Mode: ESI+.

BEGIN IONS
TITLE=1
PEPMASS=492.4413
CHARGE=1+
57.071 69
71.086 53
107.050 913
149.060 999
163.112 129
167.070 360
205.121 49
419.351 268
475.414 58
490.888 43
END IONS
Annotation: Tentatively octadecyl 3-(3-tert-butyl-4-hydroxyphenyl)propanoate, CCCCCCCCCCCCCCCCCCOC(=O)CCc1ccc(O)c(C(C)(C)C)c1 or a related isomer (C31H54O3, [M+NH4]+). Likely class: Fatty Acyls. Eluted at 20.2 min.
Peak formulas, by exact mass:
- 57.071 = C4H9+
- 71.086 = C5H11+
- 107.050 = C7H7O+
- 149.060 = C9H9O2+
- 163.112 = C11H15O+
- 167.070 = C9H11O3+
Structure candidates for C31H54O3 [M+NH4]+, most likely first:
- octadecyl 3-(3-tert-butyl-4-hydroxyphenyl)propanoate, CCCCCCCCCCCCCCCCCCOC(=O)CCc1ccc(O)c(C(C)(C)C)c1 (0.41)
- tetradecyl 3-(3,5-ditert-butyl-4-hydroxyphenyl)propanoate, CCCCCCCCCCCCCCOC(=O)CCc1cc(C(C)(C)C)c(O)c(C(C)(C)C)c1 (0.04)
- not listed (0.55)

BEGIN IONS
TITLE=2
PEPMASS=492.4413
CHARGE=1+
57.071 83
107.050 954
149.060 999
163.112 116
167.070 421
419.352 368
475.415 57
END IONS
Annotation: Tentatively octadecyl 3-(3-tert-butyl-4-hydroxyphenyl)propanoate, CCCCCCCCCCCCCCCCCCOC(=O)CCc1ccc(O)c(C(C)(C)C)c1 or a related isomer (C31H54O3, [M+NH4]+). Likely class: Fatty Acyls. Eluted at 20.6 min.
Peak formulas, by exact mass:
- 57.071 = C4H9+
- 107.050 = C7H7O+
- 149.060 = C9H9O2+
- 163.112 = C11H15O+
- 167.070 = C9H11O3+
Structure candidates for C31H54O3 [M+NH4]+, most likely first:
- octadecyl 3-(3-tert-butyl-4-hydroxyphenyl)propanoate, CCCCCCCCCCCCCCCCCCOC(=O)CCc1ccc(O)c(C(C)(C)C)c1 (0.41)
- tetradecyl 3-(3,5-ditert-butyl-4-hydroxyphenyl)propanoate, CCCCCCCCCCCCCCOC(=O)CCc1cc(C(C)(C)C)c(O)c(C(C)(C)C)c1 (0.04)
- not listed (0.55)

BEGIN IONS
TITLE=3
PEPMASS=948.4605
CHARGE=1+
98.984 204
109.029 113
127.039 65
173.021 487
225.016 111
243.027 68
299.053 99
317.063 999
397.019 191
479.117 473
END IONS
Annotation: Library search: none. Formula: undetermined. Fragments with one fitting formula: 127.039 C6H7O3+, 109.029 C6H5O2+. Eluted at 20.6 min.

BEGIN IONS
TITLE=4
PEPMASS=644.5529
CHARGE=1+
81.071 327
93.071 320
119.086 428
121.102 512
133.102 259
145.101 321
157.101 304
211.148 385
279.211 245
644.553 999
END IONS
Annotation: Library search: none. Formula: undetermined. Fragments with one fitting formula: 133.102 C10H13+, 121.102 C9H13+, 119.086 C9H11+, 93.071 C7H9+, 81.071 C6H9+. Eluted at 20.2 min.

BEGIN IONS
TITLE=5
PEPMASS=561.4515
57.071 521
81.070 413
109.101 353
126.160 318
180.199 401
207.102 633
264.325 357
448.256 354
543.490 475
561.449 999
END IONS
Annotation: Tentative composition C35H61O5+. Eluted at 20.1 min.

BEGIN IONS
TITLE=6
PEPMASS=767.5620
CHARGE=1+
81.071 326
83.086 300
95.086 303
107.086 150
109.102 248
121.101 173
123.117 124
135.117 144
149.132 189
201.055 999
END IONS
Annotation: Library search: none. Formula: undetermined. Fragments with one fitting formula: 135.117 C10H15+, 123.117 C9H15+, 121.101 C9H13+, 109.102 C8H13+, 107.086 C8H11+, 95.086 C7H11+, 83.086 C6H11+, 81.071 C6H9+. Eluted at 20.6 min.

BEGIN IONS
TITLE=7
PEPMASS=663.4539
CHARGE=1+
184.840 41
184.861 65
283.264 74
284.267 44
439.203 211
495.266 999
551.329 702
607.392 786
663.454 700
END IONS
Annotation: [M+H]+ of C42H63O4P, probably Tris(2,4-di-tert-butylphenyl)phosphate, CC(C)(C)c1ccc(OP(=O)(Oc2ccc(C(C)(C)C)cc2C(C)(C)C)Oc2ccc(C(C)(C)C)cc2C(C)(C)C)c(C(C)(C)C)c1. Eluted at 20.5 min.

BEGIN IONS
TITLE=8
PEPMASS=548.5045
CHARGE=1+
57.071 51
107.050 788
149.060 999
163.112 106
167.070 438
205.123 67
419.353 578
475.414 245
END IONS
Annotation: [M+NH4]+ of C35H62O3; probably Irganox 1076, CCCCCCCCCCCCCCCCCCOC(=O)CCc1cc(C(C)(C)C)c(O)c(C(C)(C)C)c1 or a near isomer. Likely class: Fatty Acyls. Eluted at 20.5 min.
Peak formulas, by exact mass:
- 57.071 = C4H9+
- 107.050 = C7H7O+
- 149.060 = C9H9O2+
- 163.112 = C11H15O+
- 167.070 = C9H11O3+
- 205.123 = C13H17O2+
Structure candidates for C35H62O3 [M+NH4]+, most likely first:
- Irganox 1076, CCCCCCCCCCCCCCCCCCOC(=O)CCc1cc(C(C)(C)C)c(O)c(C(C)(C)C)c1 (0.73)
- octadecyl 3-(2,3-ditert-butyl-4-hydroxyphenyl)propanoate, CCCCCCCCCCCCCCCCCCOC(=O)CCc1ccc(O)c(C(C)(C)C)c1C(C)(C)C (0.05)
- not listed (0.22)

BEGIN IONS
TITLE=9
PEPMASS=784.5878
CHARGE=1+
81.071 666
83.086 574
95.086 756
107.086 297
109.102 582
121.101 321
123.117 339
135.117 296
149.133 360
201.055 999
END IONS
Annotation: Tentative composition C51H78NO5+. Eluted at 20.3 min.
Peak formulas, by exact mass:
- 81.071 = C6H9+
- 83.086 = C6H11+
- 95.086 = C7H11+
- 107.086 = C8H11+
- 109.102 = C8H13+
- 121.101 = C9H13+
- 123.117 = C9H15+
- 135.117 = C10H15+
- 149.133 = C11H17+
- 201.055 = C12H9O3+

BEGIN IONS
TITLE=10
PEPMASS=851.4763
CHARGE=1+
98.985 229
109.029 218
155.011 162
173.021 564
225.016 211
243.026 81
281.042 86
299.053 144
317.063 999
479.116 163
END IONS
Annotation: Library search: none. Formula: undetermined. Fragments with one fitting formula: 109.029 C6H5O2+. Eluted at 20.6 min.

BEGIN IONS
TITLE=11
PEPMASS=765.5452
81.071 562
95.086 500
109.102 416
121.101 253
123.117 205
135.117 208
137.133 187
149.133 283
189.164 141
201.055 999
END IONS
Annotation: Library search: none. Formula: undetermined. Fragments with one fitting formula: 137.133 C10H17+, 123.117 C9H15+, 121.101 C9H13+, 109.102 C8H13+, 95.086 C7H11+, 81.071 C6H9+. Eluted at 20.4 min.

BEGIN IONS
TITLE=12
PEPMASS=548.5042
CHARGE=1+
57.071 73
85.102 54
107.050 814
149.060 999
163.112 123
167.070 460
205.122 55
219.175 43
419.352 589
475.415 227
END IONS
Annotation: [M+NH4]+ of C35H62O3; probably Irganox 1076, CCCCCCCCCCCCCCCCCCOC(=O)CCc1cc(C(C)(C)C)c(O)c(C(C)(C)C)c1 or a near isomer. Likely class: Fatty Acyls. Eluted at 20.1 min.
Peak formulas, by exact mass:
- 57.071 = C4H9+
- 85.102 = C6H13+
- 107.050 = C7H7O+
- 149.060 = C9H9O2+
- 163.112 = C11H15O+
- 167.070 = C9H11O3+
- 205.122 = C13H17O2+
- 219.175 = C15H23O+
Structure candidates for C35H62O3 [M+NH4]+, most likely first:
- Irganox 1076, CCCCCCCCCCCCCCCCCCOC(=O)CCc1cc(C(C)(C)C)c(O)c(C(C)(C)C)c1 (0.73)
- octadecyl 3-(2,3-ditert-butyl-4-hydroxyphenyl)propanoate, CCCCCCCCCCCCCCCCCCOC(=O)CCc1ccc(O)c(C(C)(C)C)c1C(C)(C)C (0.05)
- not listed (0.22)

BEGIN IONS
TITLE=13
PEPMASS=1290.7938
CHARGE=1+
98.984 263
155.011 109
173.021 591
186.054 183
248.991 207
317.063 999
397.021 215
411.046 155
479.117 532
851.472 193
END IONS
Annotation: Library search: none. Formula: undetermined. Eluted at 20.6 min.

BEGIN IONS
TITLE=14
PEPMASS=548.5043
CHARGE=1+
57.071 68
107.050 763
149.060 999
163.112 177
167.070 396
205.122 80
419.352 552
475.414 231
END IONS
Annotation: [M+NH4]+ of C35H62O3; probably Irganox 1076, CCCCCCCCCCCCCCCCCCOC(=O)CCc1cc(C(C)(C)C)c(O)c(C(C)(C)C)c1 or a near isomer. Likely class: Fatty Acyls. Eluted at 20.7 min.
Peak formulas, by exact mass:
- 57.071 = C4H9+
- 107.050 = C7H7O+
- 149.060 = C9H9O2+
- 163.112 = C11H15O+
- 167.070 = C9H11O3+
- 205.122 = C13H17O2+
Structure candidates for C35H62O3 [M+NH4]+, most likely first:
- Irganox 1076, CCCCCCCCCCCCCCCCCCOC(=O)CCc1cc(C(C)(C)C)c(O)c(C(C)(C)C)c1 (0.73)
- octadecyl 3-(2,3-ditert-butyl-4-hydroxyphenyl)propanoate, CCCCCCCCCCCCCCCCCCOC(=O)CCc1ccc(O)c(C(C)(C)C)c1C(C)(C)C (0.05)
- not listed (0.22)

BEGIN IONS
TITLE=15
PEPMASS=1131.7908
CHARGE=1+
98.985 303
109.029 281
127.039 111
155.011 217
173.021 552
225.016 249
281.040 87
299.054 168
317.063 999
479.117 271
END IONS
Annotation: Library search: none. Formula: undetermined. Fragments with one fitting formula: 127.039 C6H7O3+, 109.029 C6H5O2+. Eluted at 20.5 min.

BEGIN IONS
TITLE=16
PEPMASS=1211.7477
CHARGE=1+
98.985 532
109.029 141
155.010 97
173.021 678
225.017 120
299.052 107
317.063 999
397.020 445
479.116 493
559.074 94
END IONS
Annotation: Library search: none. Formula: undetermined. Fragments with one fitting formula: 109.029 C6H5O2+. Eluted at 20.5 min.

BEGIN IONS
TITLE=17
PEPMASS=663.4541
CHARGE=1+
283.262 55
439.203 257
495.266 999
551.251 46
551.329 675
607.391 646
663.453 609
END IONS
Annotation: [M+H]+ of C42H63O4P, probably Tris(2,4-di-tert-butylphenyl)phosphate, CC(C)(C)c1ccc(OP(=O)(Oc2ccc(C(C)(C)C)cc2C(C)(C)C)Oc2ccc(C(C)(C)C)cc2C(C)(C)C)c(C(C)(C)C)c1. Eluted at 20.6 min.

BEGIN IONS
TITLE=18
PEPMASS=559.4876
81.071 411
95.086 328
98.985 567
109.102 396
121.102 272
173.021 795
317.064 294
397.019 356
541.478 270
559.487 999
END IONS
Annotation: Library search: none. Formula: undetermined. Mass differences fit H2O to 541.478. Fragments with one fitting formula: 121.102 C9H13+, 109.102 C8H13+, 95.086 C7H11+, 81.071 C6H9+. Eluted at 20.4 min.

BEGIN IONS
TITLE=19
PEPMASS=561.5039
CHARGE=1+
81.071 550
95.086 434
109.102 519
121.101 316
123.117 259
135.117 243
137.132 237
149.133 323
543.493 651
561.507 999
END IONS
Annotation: Tentative composition C40H65O+. Eluted at 20.3 min.
Peak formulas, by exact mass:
- 81.071 = C6H9+
- 95.086 = C7H11+
- 109.102 = C8H13+
- 121.101 = C9H13+
- 123.117 = C9H15+
- 135.117 = C10H15+
- 137.132 = C10H17+
- 149.133 = C11H17+
- 561.507 = C40H65O+ (precursor)
Structure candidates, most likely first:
- CC(C)=CCCC(C)=CCCC(C)=CCCC(C)=CC=CC=C(C)CCC=C(C)CCC1=C(C)CCC(O)C1(C)C as [M+H]+ (0.07)
- CC(=CCO)CCC=C(C)CCC=C(C)CCC=C(C)CCC=C(C)CCC=C(C)CCC=C(C)CCC1OC1(C)C as [M+H-H2O]+ (0.04)
- not listed (0.89)

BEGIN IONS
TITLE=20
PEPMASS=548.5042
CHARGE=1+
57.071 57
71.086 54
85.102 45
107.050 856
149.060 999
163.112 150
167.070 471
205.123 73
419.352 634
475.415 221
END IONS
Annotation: [M+NH4]+ of C35H62O3; probably Irganox 1076, CCCCCCCCCCCCCCCCCCOC(=O)CCc1cc(C(C)(C)C)c(O)c(C(C)(C)C)c1 or a near isomer. Likely class: Fatty Acyls. Eluted at 20.4 min.
Peak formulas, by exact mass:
- 57.071 = C4H9+
- 71.086 = C5H11+
- 85.102 = C6H13+
- 107.050 = C7H7O+
- 149.060 = C9H9O2+
- 163.112 = C11H15O+
- 167.070 = C9H11O3+
- 205.123 = C13H17O2+
- 475.415 = C31H55O3+ loss of C4H11N
Structure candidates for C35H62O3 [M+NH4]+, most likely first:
- Irganox 1076, CCCCCCCCCCCCCCCCCCOC(=O)CCc1cc(C(C)(C)C)c(O)c(C(C)(C)C)c1 (0.73)
- octadecyl 3-(2,3-ditert-butyl-4-hydroxyphenyl)propanoate, CCCCCCCCCCCCCCCCCCOC(=O)CCc1ccc(O)c(C(C)(C)C)c1C(C)(C)C (0.05)
- not listed (0.22)

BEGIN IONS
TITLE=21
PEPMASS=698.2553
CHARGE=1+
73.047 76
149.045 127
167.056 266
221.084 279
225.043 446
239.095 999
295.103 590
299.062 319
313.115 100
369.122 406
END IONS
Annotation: Reads as siloxane background ion. Eluted at 20.3 min.

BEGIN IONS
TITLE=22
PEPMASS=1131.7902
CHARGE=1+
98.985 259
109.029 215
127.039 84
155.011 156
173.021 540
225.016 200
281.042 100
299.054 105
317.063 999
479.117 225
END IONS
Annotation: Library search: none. Formula: undetermined. Fragments with one fitting formula: 127.039 C6H7O3+, 109.029 C6H5O2+. Eluted at 20.3 min.

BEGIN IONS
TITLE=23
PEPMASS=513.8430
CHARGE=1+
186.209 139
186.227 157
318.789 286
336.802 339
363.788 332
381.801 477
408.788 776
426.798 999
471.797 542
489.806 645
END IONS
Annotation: Reads as inorganic or metal-containing ion. Eluted at 20.6 min.

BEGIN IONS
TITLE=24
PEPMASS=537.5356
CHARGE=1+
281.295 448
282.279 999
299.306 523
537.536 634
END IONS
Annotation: The ion is C34H69N2O2+. Eluted at 20.1 min.

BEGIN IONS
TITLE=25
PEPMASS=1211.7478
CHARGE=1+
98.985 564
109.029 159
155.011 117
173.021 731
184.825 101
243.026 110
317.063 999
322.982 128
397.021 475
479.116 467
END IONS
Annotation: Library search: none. Formula: undetermined. Fragments with one fitting formula: 109.029 C6H5O2+. Eluted at 20.2 min.

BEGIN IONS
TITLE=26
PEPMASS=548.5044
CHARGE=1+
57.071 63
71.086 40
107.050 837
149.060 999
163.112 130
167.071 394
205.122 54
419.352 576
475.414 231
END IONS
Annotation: [M+NH4]+ of C35H62O3; probably Irganox 1076, CCCCCCCCCCCCCCCCCCOC(=O)CCc1cc(C(C)(C)C)c(O)c(C(C)(C)C)c1 or a near isomer. Likely class: Fatty Acyls. Eluted at 20.3 min.
Peak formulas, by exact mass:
- 57.071 = C4H9+
- 71.086 = C5H11+
- 107.050 = C7H7O+
- 149.060 = C9H9O2+
- 163.112 = C11H15O+
- 167.071 = C9H11O3+
Structure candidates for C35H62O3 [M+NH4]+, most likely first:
- Irganox 1076, CCCCCCCCCCCCCCCCCCOC(=O)CCc1cc(C(C)(C)C)c(O)c(C(C)(C)C)c1 (0.73)
- octadecyl 3-(2,3-ditert-butyl-4-hydroxyphenyl)propanoate, CCCCCCCCCCCCCCCCCCOC(=O)CCc1ccc(O)c(C(C)(C)C)c1C(C)(C)C (0.05)
- not listed (0.22)

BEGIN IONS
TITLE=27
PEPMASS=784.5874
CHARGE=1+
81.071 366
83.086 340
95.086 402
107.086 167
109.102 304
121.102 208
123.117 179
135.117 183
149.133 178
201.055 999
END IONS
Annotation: Tentative composition C51H78NO5+. Eluted at 20.6 min.
Peak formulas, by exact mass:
- 81.071 = C6H9+
- 83.086 = C6H11+
- 95.086 = C7H11+
- 107.086 = C8H11+
- 109.102 = C8H13+
- 121.102 = C9H13+
- 123.117 = C9H15+
- 135.117 = C10H15+
- 149.133 = C11H17+
- 201.055 = C12H9O3+

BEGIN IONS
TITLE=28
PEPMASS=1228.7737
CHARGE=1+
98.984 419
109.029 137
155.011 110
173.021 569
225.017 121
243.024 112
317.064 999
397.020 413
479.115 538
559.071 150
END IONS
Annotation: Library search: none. Formula: undetermined. Fragments with one fitting formula: 109.029 C6H5O2+. Eluted at 20.6 min.

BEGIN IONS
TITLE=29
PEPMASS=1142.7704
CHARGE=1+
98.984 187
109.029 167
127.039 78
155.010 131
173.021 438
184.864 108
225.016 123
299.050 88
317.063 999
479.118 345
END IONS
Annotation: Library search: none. Formula: undetermined. Fragments with one fitting formula: 127.039 C6H7O3+, 109.029 C6H5O2+. Eluted at 20.1 min.

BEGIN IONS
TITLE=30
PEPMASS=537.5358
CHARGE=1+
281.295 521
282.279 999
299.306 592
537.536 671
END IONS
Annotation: The ion is C34H69N2O2+. Eluted at 20.5 min.

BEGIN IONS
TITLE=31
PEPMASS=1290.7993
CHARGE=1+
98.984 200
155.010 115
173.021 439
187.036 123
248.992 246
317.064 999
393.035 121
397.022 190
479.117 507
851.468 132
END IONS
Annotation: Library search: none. Formula: undetermined. Eluted at 20.5 min.

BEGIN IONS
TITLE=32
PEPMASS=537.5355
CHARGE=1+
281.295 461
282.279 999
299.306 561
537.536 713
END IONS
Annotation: The ion is C34H69N2O2+. Eluted at 20.4 min.

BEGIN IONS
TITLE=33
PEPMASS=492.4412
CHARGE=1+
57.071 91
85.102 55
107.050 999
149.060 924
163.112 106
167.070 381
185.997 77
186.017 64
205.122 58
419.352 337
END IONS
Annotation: Tentatively octadecyl 3-(3-tert-butyl-4-hydroxyphenyl)propanoate, CCCCCCCCCCCCCCCCCCOC(=O)CCc1ccc(O)c(C(C)(C)C)c1 or a related isomer (C31H54O3, [M+NH4]+). Likely class: Fatty Acyls. Eluted at 20.3 min.
Peak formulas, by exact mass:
- 57.071 = C4H9+
- 85.102 = C6H13+
- 107.050 = C7H7O+
- 149.060 = C9H9O2+
- 163.112 = C11H15O+
- 167.070 = C9H11O3+
Structure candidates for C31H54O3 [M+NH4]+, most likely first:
- octadecyl 3-(3-tert-butyl-4-hydroxyphenyl)propanoate, CCCCCCCCCCCCCCCCCCOC(=O)CCc1ccc(O)c(C(C)(C)C)c1 (0.41)
- tetradecyl 3-(3,5-ditert-butyl-4-hydroxyphenyl)propanoate, CCCCCCCCCCCCCCOC(=O)CCc1cc(C(C)(C)C)c(O)c(C(C)(C)C)c1 (0.04)
- not listed (0.55)

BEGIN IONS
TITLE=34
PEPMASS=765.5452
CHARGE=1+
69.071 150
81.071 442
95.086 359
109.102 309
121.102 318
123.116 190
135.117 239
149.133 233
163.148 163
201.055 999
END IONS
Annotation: Tentative composition C51H73O5+. Another ion of the same compound would help confirm this. Eluted at 20.1 min.
Peak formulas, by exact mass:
- 69.071 = C5H9+
- 81.071 = C6H9+
- 95.086 = C7H11+
- 109.102 = C8H13+
- 121.102 = C9H13+
- 135.117 = C10H15+
- 149.133 = C11H17+
- 163.148 = C12H19+
- 201.055 = C12H9O3+

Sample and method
Source: Halapricum desulfurican
Instrument: Q Exactive
This injection: strain: HSR12-1; material: archaeal cells, intact polar lipids
Study: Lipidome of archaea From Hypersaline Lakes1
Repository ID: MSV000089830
